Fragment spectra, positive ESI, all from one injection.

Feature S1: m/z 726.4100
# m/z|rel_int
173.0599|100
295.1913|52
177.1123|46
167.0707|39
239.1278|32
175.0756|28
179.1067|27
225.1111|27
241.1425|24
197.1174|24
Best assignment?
No confident match or formula. tR 16.7 min.

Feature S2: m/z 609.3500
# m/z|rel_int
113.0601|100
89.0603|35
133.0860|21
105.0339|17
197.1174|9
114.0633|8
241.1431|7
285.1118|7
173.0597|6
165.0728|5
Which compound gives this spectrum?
Low-mass fragments fit 113.0601 C6H9O2+, 89.0603 C4H9O2+. tR 16.4 min.

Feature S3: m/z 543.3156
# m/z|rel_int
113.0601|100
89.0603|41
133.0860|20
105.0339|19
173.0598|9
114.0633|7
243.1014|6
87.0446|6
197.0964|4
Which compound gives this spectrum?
Low-mass fragments fit 113.0601 C6H9O2+, 89.0603 C4H9O2+, 87.0446 C4H7O2+. tR 16.9 min.

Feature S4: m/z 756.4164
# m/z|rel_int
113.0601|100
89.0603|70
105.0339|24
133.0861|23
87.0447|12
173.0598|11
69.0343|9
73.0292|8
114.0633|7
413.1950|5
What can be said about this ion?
Low-mass fragments fit 113.0601 C6H9O2+, 89.0603 C4H9O2+, 87.0447 C4H7O2+, 73.0292 C3H5O2+, 69.0343 C4H5O+. tR 16.4 min.

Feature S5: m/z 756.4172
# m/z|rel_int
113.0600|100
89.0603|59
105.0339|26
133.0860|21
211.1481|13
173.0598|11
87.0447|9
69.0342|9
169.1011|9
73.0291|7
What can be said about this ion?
Low-mass fragments fit 113.0600 C6H9O2+, 89.0603 C4H9O2+, 87.0447 C4H7O2+, 73.0291 C3H5O2+, 69.0342 C4H5O+. tR 16.8 min.

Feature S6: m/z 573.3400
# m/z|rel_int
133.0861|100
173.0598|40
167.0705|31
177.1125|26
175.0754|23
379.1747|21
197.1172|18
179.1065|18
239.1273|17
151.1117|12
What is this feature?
Unknown. tR 16.5 min.

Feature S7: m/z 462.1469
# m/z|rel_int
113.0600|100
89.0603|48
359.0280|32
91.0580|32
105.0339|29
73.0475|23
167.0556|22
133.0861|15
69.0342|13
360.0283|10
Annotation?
Low-mass fragments fit 113.0600 C6H9O2+, 89.0603 C4H9O2+, 69.0342 C4H5O+. tR 16.9 min.

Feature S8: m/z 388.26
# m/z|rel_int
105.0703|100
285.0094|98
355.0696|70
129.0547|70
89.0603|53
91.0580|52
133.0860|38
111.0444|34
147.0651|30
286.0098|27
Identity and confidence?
Low-mass fragments fit 111.0444 C6H7O2+, 105.0703 C8H9+, 89.0603 C4H9O2+. tR 16.7 min.

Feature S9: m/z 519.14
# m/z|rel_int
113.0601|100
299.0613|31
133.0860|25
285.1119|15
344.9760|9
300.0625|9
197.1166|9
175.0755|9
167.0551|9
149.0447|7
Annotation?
Reads as metal adduct ion. This scan alone may not settle the call. tR 16.8 min.

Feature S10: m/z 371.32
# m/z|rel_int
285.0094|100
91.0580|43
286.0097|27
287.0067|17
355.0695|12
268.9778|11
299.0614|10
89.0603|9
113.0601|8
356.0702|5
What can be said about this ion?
Reads as siloxane background ion. tR 16.4 min.

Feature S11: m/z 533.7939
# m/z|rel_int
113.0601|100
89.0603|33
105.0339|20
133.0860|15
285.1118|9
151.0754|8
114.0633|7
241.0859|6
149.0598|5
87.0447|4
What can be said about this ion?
Low-mass fragments fit 113.0601 C6H9O2+, 89.0603 C4H9O2+. tR 16.5 min.

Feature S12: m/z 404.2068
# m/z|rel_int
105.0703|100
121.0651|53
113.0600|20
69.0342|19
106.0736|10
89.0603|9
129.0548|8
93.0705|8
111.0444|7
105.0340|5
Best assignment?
Low-mass fragments fit 121.0651 C8H9O+, 113.0600 C6H9O2+, 111.0444 C6H7O2+, 105.0703 C8H9+, 93.0705 C7H9+, 89.0603 C4H9O2+, 69.0342 C4H5O+. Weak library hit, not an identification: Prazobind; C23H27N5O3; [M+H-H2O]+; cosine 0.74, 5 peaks. tR 16.6 min.

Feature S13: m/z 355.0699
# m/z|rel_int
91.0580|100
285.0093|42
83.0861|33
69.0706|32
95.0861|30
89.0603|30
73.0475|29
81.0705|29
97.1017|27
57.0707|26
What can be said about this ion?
Low-mass fragments fit 97.1017 C7H13+, 95.0861 C7H11+, 89.0603 C4H9O2+, 83.0861 C6H11+, 81.0705 C6H9+, 69.0706 C5H9+, 57.0707 C4H9+. tR 16.4 min.

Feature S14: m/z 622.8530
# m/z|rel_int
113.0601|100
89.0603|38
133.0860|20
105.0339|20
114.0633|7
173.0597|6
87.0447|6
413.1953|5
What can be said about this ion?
Low-mass fragments fit 113.0601 C6H9O2+, 89.0603 C4H9O2+, 87.0447 C4H7O2+. tR 16.5 min.

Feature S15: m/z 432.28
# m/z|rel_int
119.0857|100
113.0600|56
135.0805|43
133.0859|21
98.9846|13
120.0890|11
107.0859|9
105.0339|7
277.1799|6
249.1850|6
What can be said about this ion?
Low-mass fragments fit 119.0857 C9H11+, 113.0600 C6H9O2+, 107.0859 C8H11+. tR 17.0 min.

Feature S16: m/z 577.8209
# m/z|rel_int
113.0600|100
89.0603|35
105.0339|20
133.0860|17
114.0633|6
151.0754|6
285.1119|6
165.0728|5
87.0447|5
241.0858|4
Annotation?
Low-mass fragments fit 113.0600 C6H9O2+, 89.0603 C4H9O2+. tR 16.5 min.

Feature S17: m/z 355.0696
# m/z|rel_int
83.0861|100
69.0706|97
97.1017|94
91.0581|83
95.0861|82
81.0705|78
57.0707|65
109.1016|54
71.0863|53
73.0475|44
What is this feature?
Low-mass fragments fit 109.1016 C8H13+, 97.1017 C7H13+, 95.0861 C7H11+, 83.0861 C6H11+, 81.0705 C6H9+, 71.0863 C5H11+, 69.0706 C5H9+, 57.0707 C4H9+. tR 16.9 min.

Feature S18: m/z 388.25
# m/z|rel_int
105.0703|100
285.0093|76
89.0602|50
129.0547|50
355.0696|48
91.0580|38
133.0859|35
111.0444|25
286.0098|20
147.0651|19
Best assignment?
Reads as siloxane background ion. This scan alone may not settle the call. tR 16.9 min.

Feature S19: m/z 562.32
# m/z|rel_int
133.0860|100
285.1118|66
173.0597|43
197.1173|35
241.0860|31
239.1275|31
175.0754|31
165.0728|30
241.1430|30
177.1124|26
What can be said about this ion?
Not annotated. tR 16.6 min.

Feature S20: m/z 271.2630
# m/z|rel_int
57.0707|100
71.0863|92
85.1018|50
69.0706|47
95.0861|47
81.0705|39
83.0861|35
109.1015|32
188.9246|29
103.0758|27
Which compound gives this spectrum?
Low-mass fragments fit 103.0758 C5H11O2+, 85.1018 C6H13+, 83.0861 C6H11+, 71.0863 C5H11+, 69.0706 C5H9+, 57.0707 C4H9+. tR 16.6 min.

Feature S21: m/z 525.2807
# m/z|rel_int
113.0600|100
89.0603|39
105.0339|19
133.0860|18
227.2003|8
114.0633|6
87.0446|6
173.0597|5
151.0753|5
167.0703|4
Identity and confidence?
Low-mass fragments fit 113.0600 C6H9O2+, 89.0603 C4H9O2+, 87.0446 C4H7O2+. tR 16.5 min.

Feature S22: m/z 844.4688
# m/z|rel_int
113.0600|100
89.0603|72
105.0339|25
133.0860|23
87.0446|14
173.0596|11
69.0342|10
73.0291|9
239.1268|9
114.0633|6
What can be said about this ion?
Low-mass fragments fit 113.0600 C6H9O2+, 89.0603 C4H9O2+, 87.0446 C4H7O2+, 73.0291 C3H5O2+, 69.0342 C4H5O+. tR 16.4 min.

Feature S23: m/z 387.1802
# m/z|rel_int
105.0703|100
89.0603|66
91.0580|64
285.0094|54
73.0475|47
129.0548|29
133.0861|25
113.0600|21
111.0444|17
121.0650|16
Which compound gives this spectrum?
Low-mass fragments fit 113.0600 C6H9O2+, 111.0444 C6H7O2+, 105.0703 C8H9+, 89.0603 C4H9O2+. tR 16.4 min.

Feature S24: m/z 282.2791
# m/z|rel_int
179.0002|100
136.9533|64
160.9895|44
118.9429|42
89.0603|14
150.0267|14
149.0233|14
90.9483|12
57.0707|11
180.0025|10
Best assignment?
Low-mass fragments fit 57.0707 C4H9+. tR 16.4 min.

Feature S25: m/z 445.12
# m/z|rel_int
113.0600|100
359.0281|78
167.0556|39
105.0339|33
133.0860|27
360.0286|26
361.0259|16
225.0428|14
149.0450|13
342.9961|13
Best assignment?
Reads as siloxane background ion. tR 16.5 min.

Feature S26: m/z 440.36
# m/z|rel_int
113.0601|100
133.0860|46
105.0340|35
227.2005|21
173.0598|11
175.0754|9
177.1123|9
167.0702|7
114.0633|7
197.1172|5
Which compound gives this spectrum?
Low-mass fragments fit 113.0601 C6H9O2+. tR 16.6 min.

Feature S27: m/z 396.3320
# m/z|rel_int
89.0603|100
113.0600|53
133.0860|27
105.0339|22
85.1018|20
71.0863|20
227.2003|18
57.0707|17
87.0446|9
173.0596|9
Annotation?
Low-mass fragments fit 113.0600 C6H9O2+, 89.0603 C4H9O2+, 87.0446 C4H7O2+, 85.1018 C6H13+, 71.0863 C5H11+, 57.0707 C4H9+. tR 16.5 min.

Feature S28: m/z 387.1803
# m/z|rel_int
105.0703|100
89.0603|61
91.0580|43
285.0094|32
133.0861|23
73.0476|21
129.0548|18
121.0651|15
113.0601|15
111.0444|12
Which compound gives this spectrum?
Low-mass fragments fit 121.0651 C8H9O+, 113.0601 C6H9O2+, 111.0444 C6H7O2+, 105.0703 C8H9+, 89.0603 C4H9O2+. tR 16.9 min.

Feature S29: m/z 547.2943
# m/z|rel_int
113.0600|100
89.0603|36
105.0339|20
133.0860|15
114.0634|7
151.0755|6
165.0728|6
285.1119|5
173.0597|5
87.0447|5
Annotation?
Low-mass fragments fit 113.0600 C6H9O2+, 89.0603 C4H9O2+. tR 16.5 min.

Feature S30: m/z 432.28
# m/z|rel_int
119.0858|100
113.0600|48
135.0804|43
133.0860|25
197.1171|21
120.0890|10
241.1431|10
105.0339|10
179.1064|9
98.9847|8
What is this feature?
Low-mass fragments fit 119.0858 C9H11+, 113.0600 C6H9O2+. tR 16.4 min.

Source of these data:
Sample origin: Theonella swinhoei
MS platform: Q Exactive
Preparation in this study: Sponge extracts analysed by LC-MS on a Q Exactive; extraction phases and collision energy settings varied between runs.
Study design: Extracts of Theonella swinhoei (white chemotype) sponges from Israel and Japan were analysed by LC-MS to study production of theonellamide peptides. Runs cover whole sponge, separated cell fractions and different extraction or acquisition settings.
Data set: Theonella swinhoei (white chemotype)
Accession: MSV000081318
